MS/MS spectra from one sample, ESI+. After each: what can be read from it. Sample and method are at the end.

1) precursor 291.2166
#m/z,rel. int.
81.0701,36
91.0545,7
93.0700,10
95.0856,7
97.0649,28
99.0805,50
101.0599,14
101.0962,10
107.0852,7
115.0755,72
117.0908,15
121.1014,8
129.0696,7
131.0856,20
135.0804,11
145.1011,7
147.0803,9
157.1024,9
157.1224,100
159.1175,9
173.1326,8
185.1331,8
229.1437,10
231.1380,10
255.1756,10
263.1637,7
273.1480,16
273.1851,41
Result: C15H31O5+; most likely C15H30O5 as [M+H]+. No structure assigned. (p = 0.83). Retention time: 453 s.
Annotated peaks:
  81.0701 C6H9+
  91.0545 C7H7+
  93.0700 C7H9+ (C8H22O5 lost)
  95.0856 C7H11+ (C8H20O5 lost)
  97.0649 C6H9O+ (C9H22O4 lost)
  99.0805 C6H11O+ (C9H20O4 lost)
  101.0599 C5H9O2+ (C10H22O3 lost)
  101.0962 C6H13O+ (C9H18O4 lost)
  107.0852 C8H11+ (C7H20O5 lost)
  115.0755 C6H11O2+ (C9H20O3 lost)
  117.0908 C6H13O2+ (C9H18O3 lost)
  121.1014 C9H13+ (C6H18O5 lost)
  129.0696 C10H9+ (C5H22O5 lost)
  131.0856 C10H11+ (C5H20O5 lost)
  135.0804 C9H11O+ (C6H20O4 lost)
  145.1011 C11H13+ (C4H18O5 lost)
  147.0803 C10H11O+ (C5H20O4 lost)
  157.1224 C9H17O2+ (C6H14O3 lost)
  159.1175 C12H15+ (C3H16O5 lost)
  173.1326 C13H17+ (C2H14O5 lost)
  229.1437 C12H21O4+ (C3H10O lost)

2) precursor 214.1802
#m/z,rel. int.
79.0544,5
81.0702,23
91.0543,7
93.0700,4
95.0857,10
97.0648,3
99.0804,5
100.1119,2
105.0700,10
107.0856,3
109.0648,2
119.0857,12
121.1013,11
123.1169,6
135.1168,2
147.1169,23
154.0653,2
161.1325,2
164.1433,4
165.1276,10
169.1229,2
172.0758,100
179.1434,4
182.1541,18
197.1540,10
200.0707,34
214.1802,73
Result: C12H24NO2+; most likely C12H23NO2 as [M+H]+. No structure assigned. Retention time: 467 s.

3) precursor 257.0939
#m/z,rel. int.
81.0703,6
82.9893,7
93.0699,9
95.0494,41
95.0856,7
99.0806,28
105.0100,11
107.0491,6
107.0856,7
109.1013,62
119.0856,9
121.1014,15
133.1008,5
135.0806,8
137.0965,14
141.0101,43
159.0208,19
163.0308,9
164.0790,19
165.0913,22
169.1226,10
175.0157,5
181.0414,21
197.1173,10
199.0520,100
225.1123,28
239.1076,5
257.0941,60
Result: Tentative composition C14H18KO2+. Another ion of the same compound would help confirm this. (p = 0.58). Retention time: 470 s.
Annotated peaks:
  81.0703 C6H9+ (C8H9KO2 lost)
  82.9893 C2H4KO+ (C12H14O lost)
  93.0699 C7H9+ (C7H9KO2 lost)
  95.0494 C6H7O+ (C8H11KO lost)
  95.0856 C7H11+ (C7H7KO2 lost)
  99.0806 C6H11O+ (C8H7KO lost)
  105.0100 C5H6K+ (C9H12O2 lost)
  107.0491 C7H7O+ (C7H11KO lost)
  107.0856 C8H11+ (C6H7KO2 lost)
  109.1013 C8H13+ (C6H5KO2 lost)
  119.0856 C9H11+ (C5H7KO2 lost)
  121.1014 C9H13+ (C5H5KO2 lost)
  133.1008 C10H13+ (C4H5KO2 lost)
  135.0806 C9H11O+ (C5H7KO lost)
  137.0965 C9H13O+ (C5H5KO lost)
  141.0101 C8H6K+ (C6H12O2 lost)
  159.0208 C8H8KO+ (C6H10O lost)
  165.0913 C10H13O2+ (C4H5K lost)
  169.1226 C10H17O2+ (C4HK lost)
  175.0157 C8H8KO2+ (C6H10 lost)
  181.0414 C11H10K+ (C3H8O2 lost)
  199.0520 C11H12KO+ (C3H6O lost)
  257.0941 C14H18KO2+ precursor

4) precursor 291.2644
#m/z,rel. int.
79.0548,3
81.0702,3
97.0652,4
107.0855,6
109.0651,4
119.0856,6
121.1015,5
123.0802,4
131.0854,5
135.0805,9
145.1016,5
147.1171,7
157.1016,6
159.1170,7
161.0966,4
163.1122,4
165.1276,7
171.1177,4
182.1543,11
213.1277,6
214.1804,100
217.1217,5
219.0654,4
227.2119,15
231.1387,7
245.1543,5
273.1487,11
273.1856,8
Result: Tentative formulas, best first: C15H35N2O3+ 0.09. Retention time: 468 s.

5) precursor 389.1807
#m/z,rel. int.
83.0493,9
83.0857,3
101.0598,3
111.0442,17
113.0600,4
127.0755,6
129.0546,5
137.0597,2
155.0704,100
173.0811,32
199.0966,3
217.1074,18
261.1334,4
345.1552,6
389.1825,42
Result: Tentative composition C18H29O9+. (p = 0.85). Retention time: 459 s.
Annotated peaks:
  83.0493 C5H7O+
  111.0442 C6H7O2+
  127.0755 C7H11O2+
  129.0546 C6H9O3+
  155.0704 C8H11O3+
  173.0811 C8H13O4+
  217.1074 C10H17O5+ (C8H12O4 lost)
  261.1334 C12H21O6+ (C6H8O3 lost)
  345.1552 C16H25O8+ (C2H4O lost)
  389.1825 C18H29O9+ precursor

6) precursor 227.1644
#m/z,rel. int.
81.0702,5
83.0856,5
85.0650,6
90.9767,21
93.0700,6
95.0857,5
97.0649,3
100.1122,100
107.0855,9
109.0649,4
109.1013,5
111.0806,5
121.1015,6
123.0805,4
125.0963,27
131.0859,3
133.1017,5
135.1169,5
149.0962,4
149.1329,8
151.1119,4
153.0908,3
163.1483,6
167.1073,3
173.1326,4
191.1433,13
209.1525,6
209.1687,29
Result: C13H23O3+; most likely C13H22O3 as [M+H]+. No structure assigned. Much of the strong signal is not assigned to this ion. Retention time: 471 s.

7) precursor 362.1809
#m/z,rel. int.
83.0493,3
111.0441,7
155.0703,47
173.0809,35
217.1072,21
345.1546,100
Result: Tentatively 1,4,11,14-tetraoxacycloicosane-5,10,15,20-tetrone, O=C1CCCCC(=O)OCCOC(=O)CCCCC(=O)OCCO1 (C16H24O8, [M+NH4]+). (p = 0.54). Retention time: 460 s.
Annotated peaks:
  111.0441 C6H7O2+
  155.0703 C8H11O3+
  173.0809 C8H13O4+ (C8H15NO4 lost)
  217.1072 C10H17O5+ (C6H11NO3 lost)
  345.1546 C16H25O8+ (NH3 lost)
Candidates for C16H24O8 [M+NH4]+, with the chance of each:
  1,4,11,14-tetraoxacycloicosane-5,10,15,20-tetrone, O=C1CCCCC(=O)OCCOC(=O)CCCCC(=O)OCCO1: 0.54
  1,6,11,16-tetraoxacycloicosane-2,5,12,15-tetrone, O=C1CCC(=O)OCCCCOC(=O)CCC(=O)OCCCCO1: 0.03
  something else: 0.43

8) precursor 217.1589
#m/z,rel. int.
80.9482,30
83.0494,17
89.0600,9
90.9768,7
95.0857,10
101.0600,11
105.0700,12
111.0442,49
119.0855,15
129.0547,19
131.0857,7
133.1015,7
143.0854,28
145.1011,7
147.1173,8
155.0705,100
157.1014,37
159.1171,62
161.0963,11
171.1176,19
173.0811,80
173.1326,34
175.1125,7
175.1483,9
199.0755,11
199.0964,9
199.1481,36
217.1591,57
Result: Ion formula C15H21O+; adduct and structure open. Retention time: 468 s.

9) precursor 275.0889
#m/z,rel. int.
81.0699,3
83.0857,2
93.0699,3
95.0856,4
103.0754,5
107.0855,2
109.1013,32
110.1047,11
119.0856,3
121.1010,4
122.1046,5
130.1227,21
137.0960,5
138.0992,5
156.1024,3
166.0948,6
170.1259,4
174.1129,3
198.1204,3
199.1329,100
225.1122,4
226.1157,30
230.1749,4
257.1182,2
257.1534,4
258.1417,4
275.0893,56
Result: Ion formula C13H16NaO5+; adduct and structure open. Another ion of the same compound would help confirm this. Retention time: 482 s.

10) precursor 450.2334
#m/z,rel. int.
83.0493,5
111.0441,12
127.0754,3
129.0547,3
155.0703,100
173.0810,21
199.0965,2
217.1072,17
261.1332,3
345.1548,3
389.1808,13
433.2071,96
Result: [M+NH4]+ of C20H32O10, probably 1,4,7,14,17,20-hexaoxacyclohexacosane-8,13,21,26-tetrone, O=C1CCCCC(=O)OCCOCCOC(=O)CCCCC(=O)OCCOCCO1. Likely class: Carboxylic acids and derivatives. (p = 0.73). Retention time: 458 s.
Annotated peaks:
  83.0493 C5H7O+
  111.0441 C6H7O2+
  155.0703 C8H11O3+
  173.0810 C8H13O4+
  217.1072 C10H17O5+
  389.1808 C18H29O9+ (C2H7NO lost)
  433.2071 C20H33O10+ (NH3 lost)
Candidates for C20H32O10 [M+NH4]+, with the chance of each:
  1,4,7,14,17,20-hexaoxacyclohexacosane-8,13,21,26-tetrone, O=C1CCCCC(=O)OCCOCCOC(=O)CCCCC(=O)OCCOCCO1: 0.73
  something else: 0.27

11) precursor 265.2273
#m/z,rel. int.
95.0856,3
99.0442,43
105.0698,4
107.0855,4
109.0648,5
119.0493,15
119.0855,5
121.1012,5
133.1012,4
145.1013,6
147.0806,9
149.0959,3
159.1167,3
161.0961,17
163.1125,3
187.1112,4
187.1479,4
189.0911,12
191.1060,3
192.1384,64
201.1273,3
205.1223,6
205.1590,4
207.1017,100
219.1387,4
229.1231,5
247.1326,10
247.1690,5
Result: Tentative composition C16H29N2O+. The call may need more than this one scan. Much of the strong signal is not assigned to this ion. Retention time: 483 s.

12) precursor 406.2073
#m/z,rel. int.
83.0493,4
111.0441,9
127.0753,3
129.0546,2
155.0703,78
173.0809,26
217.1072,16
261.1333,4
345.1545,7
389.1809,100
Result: Tentatively 1,4,7,14,17-pentaoxacyclotricosane-8,13,18,23-tetrone, O=C1CCCCC(=O)OCCOC(=O)CCCCC(=O)OCCOCCO1 (C18H28O9, [M+NH4]+). (p = 0.64). Retention time: 459 s.
Annotated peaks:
  111.0441 C6H7O2+
  155.0703 C8H11O3+
  173.0809 C8H13O4+
  217.1072 C10H17O5+ (C8H15NO4 lost)
  261.1333 C12H21O6+ (C6H11NO3 lost)
  345.1545 C16H25O8+ (C2H7NO lost)
  389.1809 C18H29O9+ (NH3 lost)
Candidates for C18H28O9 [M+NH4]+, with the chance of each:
  1,4,7,14,17-pentaoxacyclotricosane-8,13,18,23-tetrone, O=C1CCCCC(=O)OCCOC(=O)CCCCC(=O)OCCOCCO1: 0.64
  something else: 0.36

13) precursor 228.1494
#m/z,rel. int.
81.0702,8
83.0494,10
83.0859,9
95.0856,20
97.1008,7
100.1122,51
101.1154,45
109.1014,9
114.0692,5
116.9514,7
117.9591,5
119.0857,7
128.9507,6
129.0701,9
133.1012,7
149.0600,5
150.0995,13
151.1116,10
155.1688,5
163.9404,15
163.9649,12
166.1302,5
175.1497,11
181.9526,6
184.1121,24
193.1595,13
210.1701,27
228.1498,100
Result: Tentative composition C14H18N3+. This scan alone may not settle the call. Retention time: 481 s.

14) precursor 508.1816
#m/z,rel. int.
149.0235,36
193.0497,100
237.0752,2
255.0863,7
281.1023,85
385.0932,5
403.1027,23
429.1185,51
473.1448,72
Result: [M+NH4]+ of C24H26O11; a weak lead is O=C(OCCO)c1ccc(C(=O)OCCOC(=O)c2ccc(C(=O)OCCOCCO)cc2)cc1 or something close to it. (p = 0.51). Retention time: 454 s.
Annotated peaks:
  149.0235 C8H5O3+
  193.0497 C10H9O4+
  255.0863 C12H15O6+
  281.1023 C14H17O6+
  403.1027 C20H19O9+ (C4H11NO2 lost)
  429.1185 C22H21O9+ (C2H9NO2 lost)
  473.1448 C24H25O10+ (H2O + NH3 lost)
Candidates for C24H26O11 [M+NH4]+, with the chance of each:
  O=C(OCCO)c1ccc(C(=O)OCCOC(=O)c2ccc(C(=O)OCCOCCO)cc2)cc1: 0.14
  something else: 0.86

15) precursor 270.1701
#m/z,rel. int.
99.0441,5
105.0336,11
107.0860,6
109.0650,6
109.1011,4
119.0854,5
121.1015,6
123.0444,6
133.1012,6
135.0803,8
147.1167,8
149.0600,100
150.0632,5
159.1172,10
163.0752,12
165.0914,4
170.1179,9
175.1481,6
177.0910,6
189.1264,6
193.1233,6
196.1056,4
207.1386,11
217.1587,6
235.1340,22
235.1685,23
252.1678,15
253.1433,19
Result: C14H24NO4+; most likely C14H20O4 as [M+NH4]+. No structure assigned. Retention time: 455 s.

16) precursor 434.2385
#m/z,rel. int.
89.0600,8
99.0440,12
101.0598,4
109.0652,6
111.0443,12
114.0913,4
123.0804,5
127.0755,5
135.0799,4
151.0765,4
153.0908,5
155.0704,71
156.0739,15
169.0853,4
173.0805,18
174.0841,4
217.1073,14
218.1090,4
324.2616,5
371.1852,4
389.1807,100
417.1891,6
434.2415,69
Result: Precursor loses C2H7N to 389.1807. Tentative formulas, best first: C20H36NO9+ 0.70. If C20H36NO9+: peaks explained: 389.1807 C18H29O9+, 217.1073 C10H17O5+, 173.0805 C8H13O4+, 155.0704 C8H11O3+, 153.0908 C9H13O2+, 135.0799 C9H11O+, 127.0755 C7H11O2+, 123.0804 C8H11O+, 111.0443 C6H7O2+, 109.0652 C7H9O+, 101.0598 C5H9O2+, 99.0440 C5H7O2+, 89.0600 C4H9O2+. Retention time: 458 s.

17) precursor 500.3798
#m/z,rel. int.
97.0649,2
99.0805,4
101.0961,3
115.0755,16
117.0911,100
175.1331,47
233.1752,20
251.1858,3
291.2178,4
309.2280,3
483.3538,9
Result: [M+NH4]+ of C24H50O9, probably PPG (8), CC(O)COC(C)COC(C)COC(C)COC(C)COC(C)COC(C)COC(C)CO. Likely class: Organooxygen compounds. (p = 0.77). Retention time: 473 s.
Annotated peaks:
  99.0805 C6H11O+
  115.0755 C6H11O2+
  117.0911 C6H13O2+
  175.1331 C9H19O3+
  233.1752 C12H25O4+
  483.3538 C24H51O9+ (NH3 lost)
Candidates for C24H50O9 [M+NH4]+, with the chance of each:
  PPG (8), CC(O)COC(C)COC(C)COC(C)COC(C)COC(C)COC(C)COC(C)CO: 0.77
  OCCCOCCCOCCCOCCCOCCCOCCCOCCCOCCCO: 0.05
  CC(O)COC(C)COC(C)COC(C)COCC(C)OCC(C)OCC(C)OCC(C)O: 0.04
  something else: 0.14

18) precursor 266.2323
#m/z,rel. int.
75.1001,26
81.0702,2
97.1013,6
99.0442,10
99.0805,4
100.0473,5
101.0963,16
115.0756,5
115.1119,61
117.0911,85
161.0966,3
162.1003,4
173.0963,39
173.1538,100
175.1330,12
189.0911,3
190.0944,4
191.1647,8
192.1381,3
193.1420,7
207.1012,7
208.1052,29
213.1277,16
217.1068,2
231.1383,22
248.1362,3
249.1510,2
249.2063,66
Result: Tentatively Tri(propylene glycol) butyl ether, CCCCOCC(C)OCC(C)OCC(C)O (C13H28O4, [M+NH4]+). Likely class: Organooxygen compounds. (p = 0.66). Retention time: 482 s.
Annotated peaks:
  97.1013 C7H13+ (C6H19NO4 lost)
  99.0442 C5H7O2+ (C8H25NO2 lost)
  99.0805 C6H11O+ (C7H21NO3 lost)
  101.0963 C6H13O+ (C7H19NO3 lost)
  115.0756 C6H11O2+ (C7H21NO2 lost)
  115.1119 C7H15O+ (C6H17NO3 lost)
  117.0911 C6H13O2+ (C7H19NO2 lost)
  173.1538 C10H21O2+ (C3H11NO2 lost)
  191.1647 C10H23O3+ (C3H9NO lost)
  249.2063 C13H29O4+ (NH3 lost)
Candidates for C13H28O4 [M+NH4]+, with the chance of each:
  Tri(propylene glycol) butyl ether, CCCCOCC(C)OCC(C)OCC(C)O: 0.66
  3-[3-(3-butoxypropoxy)propoxy]propan-1-ol, CCCCOCCCOCCCOCCCO: 0.08
  something else: 0.26

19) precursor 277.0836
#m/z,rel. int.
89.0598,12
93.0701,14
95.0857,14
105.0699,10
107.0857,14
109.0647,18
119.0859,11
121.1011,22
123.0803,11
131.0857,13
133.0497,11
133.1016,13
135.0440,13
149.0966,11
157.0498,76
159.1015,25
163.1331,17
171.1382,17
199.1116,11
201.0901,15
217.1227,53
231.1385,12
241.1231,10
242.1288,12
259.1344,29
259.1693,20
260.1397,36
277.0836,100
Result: Tentative composition C13H18KO4+. Another ion of the same compound would help confirm this. (p = 0.60). Retention time: 461 s.
Annotated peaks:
  89.0598 C4H9O2+ (C9H9KO2 lost)
  93.0701 C7H9+ (C6H9KO4 lost)
  95.0857 C7H11+ (C6H7KO4 lost)
  105.0699 C8H9+ (C5H9KO4 lost)
  107.0857 C8H11+ (C5H7KO4 lost)
  109.0647 C7H9O+ (C6H9KO3 lost)
  119.0859 C9H11+ (C4H7KO4 lost)
  121.1011 C9H13+ (C4H5KO4 lost)
  123.0803 C8H11O+ (C5H7KO3 lost)
  131.0857 C10H11+ (C3H7KO4 lost)
  133.0497 C5H9O4+ (C8H9K lost)
  133.1016 C10H13+ (C3H5KO4 lost)
  135.0440 C8H7O2+ (C5H11KO2 lost)
  149.0966 C10H13O+ (C3H5KO3 lost)
  157.0498 C7H9O4+ (C6H9K lost)
  159.1015 C8H15O3+ (C5H3KO lost)
  277.0836 C13H18KO4+ precursor

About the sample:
Source given for the study: environmental samples
Mass spectrometer: Q Exactive
Sample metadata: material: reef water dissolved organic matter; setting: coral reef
Project: Moorea2021 Diel PearlJam Recharge
